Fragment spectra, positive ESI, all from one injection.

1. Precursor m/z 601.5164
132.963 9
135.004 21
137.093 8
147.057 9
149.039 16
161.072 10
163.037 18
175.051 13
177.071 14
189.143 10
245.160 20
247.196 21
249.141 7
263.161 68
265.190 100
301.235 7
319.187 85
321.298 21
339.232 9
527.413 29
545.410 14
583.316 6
Tentative composition C39H69O4+. This scan alone may not settle the call. Much of the strong signal is not assigned to this ion. RT 15.2 min.

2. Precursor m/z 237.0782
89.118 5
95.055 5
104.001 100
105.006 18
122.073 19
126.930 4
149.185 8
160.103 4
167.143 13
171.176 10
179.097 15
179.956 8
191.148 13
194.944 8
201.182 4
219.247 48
Tentative composition C12H14ClN2O+. This scan alone may not settle the call. RT 15.2 min.

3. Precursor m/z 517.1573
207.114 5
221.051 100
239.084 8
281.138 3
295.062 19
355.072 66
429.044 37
Likely siloxane background ion. This scan alone may not settle the call. Estimated probability 0.93. RT 15.3 min.

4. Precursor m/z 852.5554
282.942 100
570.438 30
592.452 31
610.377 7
Tentative composition C43H83NO13P+. This ion alone may not settle the call. RT 15.4 min.

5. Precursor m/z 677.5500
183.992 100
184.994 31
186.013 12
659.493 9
Likely inorganic or metal-containing ion. This scan alone may not settle the call. Estimated probability 0.70. RT 15.7 min.

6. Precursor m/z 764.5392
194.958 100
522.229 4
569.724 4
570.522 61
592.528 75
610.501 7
Tentative composition C40H79NO10P+. This scan alone may not settle the call. Estimated probability 0.70. RT 15.8 min.
Peak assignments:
  m/z 610.501 C36H68NO6+
  m/z 592.528 C37H70NO4+
  m/z 570.522 C38H68NO2+

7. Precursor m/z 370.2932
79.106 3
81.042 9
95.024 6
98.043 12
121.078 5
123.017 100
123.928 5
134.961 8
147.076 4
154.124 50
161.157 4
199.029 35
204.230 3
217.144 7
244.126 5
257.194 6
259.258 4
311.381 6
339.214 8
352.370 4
Tentative composition C21H40NO4+. This scan alone may not settle the call. RT 15.9 min.

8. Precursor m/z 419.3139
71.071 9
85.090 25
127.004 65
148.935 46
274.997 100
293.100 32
Composition C26H43O4+; not identified further. This scan alone may not settle the call. Much of the strong signal is not assigned to this ion. RT 15.9 min.

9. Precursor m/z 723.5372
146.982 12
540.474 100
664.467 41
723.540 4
Tentatively the lipid SM 34:2;O2 (C39H77N2O6P, [M+Na]+). Estimated probability 0.55. RT 16.0 min.
Peak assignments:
  m/z 723.540 precursor
  m/z 664.467 C36H68NNaO6P+ (loss of C3H9N)
  m/z 146.982 C2H5NaO4P+

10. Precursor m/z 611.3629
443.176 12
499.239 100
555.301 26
Tentative composition C40H52O3P+. Class: Benzene and substituted derivatives. Estimated probability 0.66. RT 16.1 min.
Candidates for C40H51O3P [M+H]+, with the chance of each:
  CC(C)(C)c1ccc(OP(Oc2ccc(-c3ccccc3)cc2)Oc2ccc(C(C)(C)C)cc2C(C)(C)C)c(C(C)(C)C)c1 (in silico): 0.10
  something else: 0.90
Peak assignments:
  m/z 555.301 C36H44O3P+ (loss of C4H8)
  m/z 499.239 C32H36O3P+
  m/z 443.176 C28H28O3P+

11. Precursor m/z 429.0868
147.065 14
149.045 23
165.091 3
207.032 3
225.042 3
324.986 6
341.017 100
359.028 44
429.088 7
Likely siloxane background ion. Estimated probability 0.95. RT 16.2 min.

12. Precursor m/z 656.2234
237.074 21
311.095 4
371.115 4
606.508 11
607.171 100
Formula candidates: C40H34NO8+ (87% of fragment height). RT 16.4 min.

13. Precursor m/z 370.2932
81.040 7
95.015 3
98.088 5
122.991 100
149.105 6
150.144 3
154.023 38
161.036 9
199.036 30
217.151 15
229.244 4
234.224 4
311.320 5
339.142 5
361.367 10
Tentative composition C21H40NO4+. Much of the strong signal is not assigned to this ion. RT 16.5 min.

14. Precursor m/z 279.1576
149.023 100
Tentatively Dibutyl phthalate, CCCCOC(=O)c1ccccc1C(=O)OCCCC or a related isomer (C16H22O4, [M+H]+). Class: Benzene and substituted derivatives. Estimated probability 0.52. RT 16.5 min.
Candidates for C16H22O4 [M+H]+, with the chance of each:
  Dibutyl phthalate, CCCCOC(=O)c1ccccc1C(=O)OCCCC: 0.52
  Diisobutyl phthalate, CC(C)COC(=O)c1ccccc1C(=O)OCC(C)C: 0.07
  MEHP, CCCCC(CC)COC(=O)c1ccccc1C(=O)O: 0.05
  something else: 0.36
Peak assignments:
  m/z 149.023 C8H5O3+

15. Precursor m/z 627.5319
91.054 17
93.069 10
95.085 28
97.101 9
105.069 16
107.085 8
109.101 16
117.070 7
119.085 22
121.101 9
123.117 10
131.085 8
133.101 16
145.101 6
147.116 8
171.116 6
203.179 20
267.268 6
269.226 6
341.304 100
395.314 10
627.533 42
Tentative composition C41H71O4+. RT 16.6 min.
Peak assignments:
  m/z 627.533 precursor
  m/z 395.314 C24H43O4+
  m/z 341.304 C21H41O3+
  m/z 269.226 C20H29+
  m/z 267.268 C18H35O+
  m/z 203.179 C15H23+
  m/z 171.116 C13H15+
  m/z 147.116 C11H15+
  m/z 145.101 C11H13+
  m/z 133.101 C10H13+
  m/z 131.085 C10H11+
  m/z 123.117 C9H15+
  m/z 121.101 C9H13+
  m/z 119.085 C9H11+
  m/z 117.070 C9H9+
  m/z 109.101 C8H13+
  m/z 107.085 C8H11+
  m/z 105.069 C8H9+
  m/z 97.101 C7H13+
  m/z 95.085 C7H11+
  m/z 93.069 C7H9+
  m/z 91.054 C7H7+

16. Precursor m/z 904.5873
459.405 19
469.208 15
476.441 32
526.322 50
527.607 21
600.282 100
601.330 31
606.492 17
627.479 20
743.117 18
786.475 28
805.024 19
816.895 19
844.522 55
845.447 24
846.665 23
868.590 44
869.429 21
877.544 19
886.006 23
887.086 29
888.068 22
Tentative composition C47H87NO13P+. This scan alone may not settle the call. RT 16.7 min.

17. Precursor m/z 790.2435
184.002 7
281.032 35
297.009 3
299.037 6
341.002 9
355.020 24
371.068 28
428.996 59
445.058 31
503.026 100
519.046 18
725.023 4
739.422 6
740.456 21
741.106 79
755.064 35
Likely siloxane background ion. This scan alone may not settle the call. Estimated probability 0.93. RT 16.8 min.

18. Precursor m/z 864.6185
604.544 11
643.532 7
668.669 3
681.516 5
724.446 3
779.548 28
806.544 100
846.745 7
Tentative composition C46H90NO11S+. This scan alone may not settle the call. Estimated probability 0.72. RT 17.0 min.
Peak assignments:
  m/z 806.544 C42H80NO11S+ (loss of C4H10)
  m/z 779.548 C45H79O8S+ (loss of CH11NO3)
  m/z 681.516 C36H73O11+
  m/z 643.532 C38H75O5S+
  m/z 604.544 C39H74NOS+

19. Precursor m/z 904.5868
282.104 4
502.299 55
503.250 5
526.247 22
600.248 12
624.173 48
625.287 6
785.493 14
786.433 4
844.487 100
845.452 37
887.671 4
Tentative composition C47H87NO13P+. Much of the strong signal is not assigned to this ion. RT 17.0 min.

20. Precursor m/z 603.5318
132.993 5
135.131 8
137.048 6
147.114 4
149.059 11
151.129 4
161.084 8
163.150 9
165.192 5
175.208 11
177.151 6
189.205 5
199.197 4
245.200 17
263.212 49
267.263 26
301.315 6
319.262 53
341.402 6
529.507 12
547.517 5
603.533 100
Tentative composition C39H71O4+. RT 17.1 min.

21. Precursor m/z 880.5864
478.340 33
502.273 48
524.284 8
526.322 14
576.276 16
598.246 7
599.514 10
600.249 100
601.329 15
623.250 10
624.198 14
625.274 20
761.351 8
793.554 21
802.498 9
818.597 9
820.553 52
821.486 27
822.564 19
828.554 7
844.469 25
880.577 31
Tentative composition C45H87NO13P+. This scan alone may not settle the call. RT 17.1 min.

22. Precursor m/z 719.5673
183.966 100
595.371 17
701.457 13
Tentative composition C39H80N2O7P+. This scan alone may not settle the call. RT 17.2 min.

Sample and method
Organism or sample type: Homo sapiens
Mass spectrometer: LTQ Velos ETD
Run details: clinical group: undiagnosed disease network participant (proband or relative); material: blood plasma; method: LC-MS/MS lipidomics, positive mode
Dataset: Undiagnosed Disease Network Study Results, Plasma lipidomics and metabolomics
